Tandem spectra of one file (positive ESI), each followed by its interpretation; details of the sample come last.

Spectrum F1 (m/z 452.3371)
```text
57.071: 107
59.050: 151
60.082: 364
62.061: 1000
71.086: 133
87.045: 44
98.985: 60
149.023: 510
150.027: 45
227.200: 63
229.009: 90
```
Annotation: Fragments with one fitting formula: 71.086 C5H11+, 62.061 C2H8NO+, 60.082 C3H10N+, 59.050 C3H7O+. Retention 2484 s.

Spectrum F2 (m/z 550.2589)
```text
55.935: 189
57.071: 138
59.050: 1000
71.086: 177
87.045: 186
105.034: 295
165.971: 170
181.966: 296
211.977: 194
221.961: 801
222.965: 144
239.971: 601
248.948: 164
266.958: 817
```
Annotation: Fragments with one fitting formula: 87.045 C4H7O2+, 71.086 C5H11+. Retention 2485 s.

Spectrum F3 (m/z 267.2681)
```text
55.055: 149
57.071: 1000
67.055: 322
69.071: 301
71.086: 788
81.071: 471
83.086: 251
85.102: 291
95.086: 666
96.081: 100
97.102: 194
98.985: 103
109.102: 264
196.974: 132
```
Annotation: Fragments with one fitting formula: 109.102 C8H13+, 97.102 C7H13+, 95.086 C7H11+, 85.102 C6H13+, 83.086 C6H11+, 81.071 C6H9+, 71.086 C5H11+, 69.071 C5H9+, 67.055 C5H7+. Retention 2486 s.

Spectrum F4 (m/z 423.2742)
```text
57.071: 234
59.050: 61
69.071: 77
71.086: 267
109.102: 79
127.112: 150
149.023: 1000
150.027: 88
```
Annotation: Fragments with one fitting formula: 127.112 C8H15O+, 109.102 C8H13+, 71.086 C5H11+, 69.071 C5H9+, 59.050 C3H7O+. Retention 2486 s.

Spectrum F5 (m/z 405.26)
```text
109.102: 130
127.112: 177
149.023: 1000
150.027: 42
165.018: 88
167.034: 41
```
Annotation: Fragments with one fitting formula: 127.112 C8H15O+, 109.102 C8H13+. Retention 2487 s.

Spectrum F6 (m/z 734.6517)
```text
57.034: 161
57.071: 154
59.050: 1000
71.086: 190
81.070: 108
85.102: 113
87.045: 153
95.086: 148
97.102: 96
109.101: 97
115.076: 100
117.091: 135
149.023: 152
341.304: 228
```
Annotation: Fragments with one fitting formula: 117.091 C6H13O2+, 115.076 C6H11O2+, 109.101 C8H13+, 97.102 C7H13+, 95.086 C7H11+, 87.045 C4H7O2+, 85.102 C6H13+, 81.070 C6H9+, 71.086 C5H11+, 59.050 C3H7O+, 57.071 C4H9+, 57.034 C3H5O+. Retention 2487 s.

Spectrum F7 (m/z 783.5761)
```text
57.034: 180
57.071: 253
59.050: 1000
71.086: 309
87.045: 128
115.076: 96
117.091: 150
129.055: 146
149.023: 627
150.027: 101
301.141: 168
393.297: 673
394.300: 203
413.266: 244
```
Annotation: Fragments with one fitting formula: 129.055 C6H9O3+, 117.091 C6H13O2+, 115.076 C6H11O2+, 87.045 C4H7O2+, 71.086 C5H11+, 59.050 C3H7O+, 57.071 C4H9+. Retention 2487 s.

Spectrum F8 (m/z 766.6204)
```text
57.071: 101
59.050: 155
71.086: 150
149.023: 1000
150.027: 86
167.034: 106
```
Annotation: Fragments with one fitting formula: 71.086 C5H11+, 59.050 C3H7O+. Retention 2488 s.

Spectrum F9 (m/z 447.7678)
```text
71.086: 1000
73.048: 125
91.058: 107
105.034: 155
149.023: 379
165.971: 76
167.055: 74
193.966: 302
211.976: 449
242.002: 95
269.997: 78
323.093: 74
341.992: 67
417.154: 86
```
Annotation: Fragments with one fitting formula: 71.086 C5H11+. Retention 2497 s.

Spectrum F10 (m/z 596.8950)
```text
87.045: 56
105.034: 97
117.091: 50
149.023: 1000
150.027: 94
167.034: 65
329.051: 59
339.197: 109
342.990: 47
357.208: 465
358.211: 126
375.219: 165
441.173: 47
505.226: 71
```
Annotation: Fragments with one fitting formula: 117.091 C6H13O2+, 87.045 C4H7O2+. Retention 2500 s.

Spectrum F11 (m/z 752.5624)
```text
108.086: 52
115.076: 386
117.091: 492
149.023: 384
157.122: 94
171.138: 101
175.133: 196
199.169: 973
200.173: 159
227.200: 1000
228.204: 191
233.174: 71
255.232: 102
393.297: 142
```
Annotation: Fragments with one fitting formula: 117.091 C6H13O2+, 115.076 C6H11O2+. Retention 2510 s.

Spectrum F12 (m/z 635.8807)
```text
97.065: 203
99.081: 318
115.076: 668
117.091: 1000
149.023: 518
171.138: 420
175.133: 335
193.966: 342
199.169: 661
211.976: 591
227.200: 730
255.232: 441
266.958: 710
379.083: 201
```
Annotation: Fragments with one fitting formula: 117.091 C6H13O2+, 115.076 C6H11O2+, 99.081 C6H11O+, 97.065 C6H9O+. Retention 2519 s.

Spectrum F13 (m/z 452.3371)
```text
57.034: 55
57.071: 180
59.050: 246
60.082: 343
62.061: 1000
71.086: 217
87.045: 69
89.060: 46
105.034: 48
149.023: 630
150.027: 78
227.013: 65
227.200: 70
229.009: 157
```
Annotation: Fragments with one fitting formula: 87.045 C4H7O2+, 71.086 C5H11+, 62.061 C2H8NO+, 60.082 C3H10N+, 59.050 C3H7O+. Retention 2521 s.

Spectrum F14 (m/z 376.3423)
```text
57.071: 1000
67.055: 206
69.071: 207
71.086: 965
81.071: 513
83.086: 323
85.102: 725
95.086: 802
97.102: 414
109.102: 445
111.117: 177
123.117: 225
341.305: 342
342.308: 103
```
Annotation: Fragments with one fitting formula: 123.117 C9H15+, 111.117 C8H15+, 109.102 C8H13+, 97.102 C7H13+, 95.086 C7H11+, 85.102 C6H13+, 83.086 C6H11+, 81.071 C6H9+, 71.086 C5H11+, 69.071 C5H9+, 67.055 C5H7+. Retention 2523 s.

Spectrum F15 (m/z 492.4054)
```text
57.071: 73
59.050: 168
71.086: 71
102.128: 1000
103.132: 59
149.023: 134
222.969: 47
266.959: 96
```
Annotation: Fragments with one fitting formula: 102.128 C6H16N+, 71.086 C5H11+, 59.050 C3H7O+. Retention 2523 s.

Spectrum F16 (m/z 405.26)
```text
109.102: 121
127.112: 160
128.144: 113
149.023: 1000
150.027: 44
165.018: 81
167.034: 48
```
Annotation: Fragments with one fitting formula: 128.144 C8H18N+, 127.112 C8H15O+, 109.102 C8H13+. Retention 2524 s.

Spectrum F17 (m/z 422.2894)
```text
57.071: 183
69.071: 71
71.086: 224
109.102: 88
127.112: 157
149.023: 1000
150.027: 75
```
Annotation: Fragments with one fitting formula: 127.112 C8H15O+, 109.102 C8H13+, 71.086 C5H11+, 69.071 C5H9+. Retention 2524 s.

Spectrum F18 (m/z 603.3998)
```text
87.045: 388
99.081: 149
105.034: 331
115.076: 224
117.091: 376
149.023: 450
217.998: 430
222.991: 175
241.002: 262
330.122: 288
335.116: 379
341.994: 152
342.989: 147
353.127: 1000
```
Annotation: Fragments with one fitting formula: 117.091 C6H13O2+, 115.076 C6H11O2+, 99.081 C6H11O+, 87.045 C4H7O2+. Retention 2524 s.

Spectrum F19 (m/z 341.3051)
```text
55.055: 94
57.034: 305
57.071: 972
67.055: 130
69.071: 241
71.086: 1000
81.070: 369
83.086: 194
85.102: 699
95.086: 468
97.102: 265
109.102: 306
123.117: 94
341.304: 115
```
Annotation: Fragments with one fitting formula: 123.117 C9H15+, 109.102 C8H13+, 97.102 C7H13+, 95.086 C7H11+, 85.102 C6H13+, 83.086 C6H11+, 81.070 C6H9+, 71.086 C5H11+, 69.071 C5H9+, 67.055 C5H7+. Retention 2526 s.

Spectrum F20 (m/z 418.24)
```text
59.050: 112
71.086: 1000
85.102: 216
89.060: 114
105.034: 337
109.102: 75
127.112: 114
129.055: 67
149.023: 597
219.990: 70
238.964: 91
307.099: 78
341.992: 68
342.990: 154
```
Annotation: Fragments with one fitting formula: 127.112 C8H15O+, 109.102 C8H13+, 89.060 C4H9O2+, 85.102 C6H13+, 71.086 C5H11+, 59.050 C3H7O+. Retention 2526 s.

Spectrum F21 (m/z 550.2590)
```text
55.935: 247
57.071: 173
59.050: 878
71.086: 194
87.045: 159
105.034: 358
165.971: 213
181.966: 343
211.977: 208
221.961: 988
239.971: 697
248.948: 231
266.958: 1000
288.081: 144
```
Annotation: Fragments with one fitting formula: 87.045 C4H7O2+, 71.086 C5H11+, 59.050 C3H7O+. Retention 2528 s.

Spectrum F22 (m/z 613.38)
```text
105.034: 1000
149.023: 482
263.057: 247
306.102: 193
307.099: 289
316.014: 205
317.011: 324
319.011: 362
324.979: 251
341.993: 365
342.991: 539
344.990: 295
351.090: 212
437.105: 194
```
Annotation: No annotation. Retention 2530 s.

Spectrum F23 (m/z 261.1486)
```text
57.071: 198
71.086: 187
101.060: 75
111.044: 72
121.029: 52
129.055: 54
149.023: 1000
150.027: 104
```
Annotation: Fragments with one fitting formula: 129.055 C6H9O3+, 111.044 C6H7O2+, 101.060 C5H9O2+, 71.086 C5H11+. Retention 2534 s.

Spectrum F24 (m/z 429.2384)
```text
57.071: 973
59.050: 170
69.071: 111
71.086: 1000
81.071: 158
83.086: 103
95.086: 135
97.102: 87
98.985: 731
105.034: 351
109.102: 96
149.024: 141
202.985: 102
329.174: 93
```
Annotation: Fragments with one fitting formula: 109.102 C8H13+, 97.102 C7H13+, 95.086 C7H11+, 83.086 C6H11+, 81.071 C6H9+, 71.086 C5H11+, 69.071 C5H9+, 59.050 C3H7O+. Retention 2534 s.

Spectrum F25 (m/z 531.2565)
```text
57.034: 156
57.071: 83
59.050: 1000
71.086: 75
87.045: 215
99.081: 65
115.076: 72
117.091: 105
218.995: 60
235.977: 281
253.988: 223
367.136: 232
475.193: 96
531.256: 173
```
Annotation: Fragments with one fitting formula: 117.091 C6H13O2+, 115.076 C6H11O2+, 99.081 C6H11O+, 87.045 C4H7O2+, 71.086 C5H11+, 59.050 C3H7O+. Retention 2534 s.

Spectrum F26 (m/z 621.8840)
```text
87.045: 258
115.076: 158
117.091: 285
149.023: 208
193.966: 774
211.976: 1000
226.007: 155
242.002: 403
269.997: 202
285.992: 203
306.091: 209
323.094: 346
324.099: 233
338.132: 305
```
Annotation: Fragments with one fitting formula: 117.091 C6H13O2+, 115.076 C6H11O2+, 87.045 C4H7O2+. Retention 2535 s.

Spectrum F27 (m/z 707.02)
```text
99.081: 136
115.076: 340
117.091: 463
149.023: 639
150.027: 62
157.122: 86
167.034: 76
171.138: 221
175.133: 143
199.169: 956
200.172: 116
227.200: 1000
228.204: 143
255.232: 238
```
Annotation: Fragments with one fitting formula: 117.091 C6H13O2+, 115.076 C6H11O2+, 99.081 C6H11O+. Retention 2535 s.

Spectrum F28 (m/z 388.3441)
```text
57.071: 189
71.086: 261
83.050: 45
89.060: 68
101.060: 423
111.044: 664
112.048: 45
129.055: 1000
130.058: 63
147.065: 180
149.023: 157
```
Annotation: Fragments with one fitting formula: 129.055 C6H9O3+, 111.044 C6H7O2+, 101.060 C5H9O2+, 89.060 C4H9O2+, 71.086 C5H11+. Retention 2538 s.

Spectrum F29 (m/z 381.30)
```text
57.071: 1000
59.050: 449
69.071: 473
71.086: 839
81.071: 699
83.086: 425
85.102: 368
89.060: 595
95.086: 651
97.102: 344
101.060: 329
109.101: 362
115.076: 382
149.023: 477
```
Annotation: Fragments with one fitting formula: 115.076 C6H11O2+, 109.101 C8H13+, 101.060 C5H9O2+, 97.102 C7H13+, 95.086 C7H11+, 89.060 C4H9O2+, 85.102 C6H13+, 83.086 C6H11+, 81.071 C6H9+, 71.086 C5H11+, 69.071 C5H9+, 59.050 C3H7O+. Retention 2538 s.

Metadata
Sample origin: Theonella swinhoei
Mass spectrometer: Q Exactive
Strain: yellow chemotype
Material: whole sponge
Title: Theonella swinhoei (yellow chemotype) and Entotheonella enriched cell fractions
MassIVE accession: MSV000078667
